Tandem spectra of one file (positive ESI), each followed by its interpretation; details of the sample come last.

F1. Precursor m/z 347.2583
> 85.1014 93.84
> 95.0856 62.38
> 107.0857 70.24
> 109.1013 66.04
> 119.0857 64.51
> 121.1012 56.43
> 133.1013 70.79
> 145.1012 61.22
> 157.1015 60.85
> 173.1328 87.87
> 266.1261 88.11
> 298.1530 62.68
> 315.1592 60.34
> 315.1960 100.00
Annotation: The ion is C22H35O3+. (p = 0.99). Eluted at 614 s.

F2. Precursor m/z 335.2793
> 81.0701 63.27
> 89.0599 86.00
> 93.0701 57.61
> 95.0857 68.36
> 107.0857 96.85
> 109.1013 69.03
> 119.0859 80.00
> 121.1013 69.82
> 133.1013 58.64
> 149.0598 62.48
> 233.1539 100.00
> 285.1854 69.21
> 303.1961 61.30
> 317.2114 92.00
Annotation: C18H39O5+; most likely C18H38O5 as [M+H]+. No structure assigned. Likely class: Organooxygen compounds. This scan alone may not settle the call. (p = 0.92). Eluted at 615 s.
Candidates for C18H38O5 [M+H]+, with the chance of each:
  2-[2-[2-(2-decoxyethoxy)ethoxy]ethoxy]ethanol, CCCCCCCCCCOCCOCCOCCOCCO 30%
  2-[2-[2-[2-(3-methylnonoxy)ethoxy]ethoxy]ethoxy]ethanol, CCCCCCC(C)CCOCCOCCOCCOCCO 7%
  2-[2-[2-[2-(8-methylnonoxy)ethoxy]ethoxy]ethoxy]ethanol, CC(C)CCCCCCCOCCOCCOCCOCCO 5%
  2-[2-[2-[2-(7-methylnonoxy)ethoxy]ethoxy]ethoxy]ethanol, CCC(C)CCCCCCOCCOCCOCCOCCO 3%
  other 55%

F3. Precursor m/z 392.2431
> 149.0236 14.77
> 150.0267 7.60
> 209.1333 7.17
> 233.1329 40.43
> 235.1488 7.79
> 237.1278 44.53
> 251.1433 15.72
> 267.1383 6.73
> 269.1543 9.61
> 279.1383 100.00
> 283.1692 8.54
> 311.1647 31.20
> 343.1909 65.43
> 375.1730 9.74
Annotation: C22H34NO5+; most likely C22H30O5 as [M+NH4]+. No structure assigned. (p = 0.89). Eluted at 616 s.

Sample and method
Source given for the study: Ocean Environmental Samples
Acquired on: Q Exactive
Sample metadata: method: Q Exactive
Title: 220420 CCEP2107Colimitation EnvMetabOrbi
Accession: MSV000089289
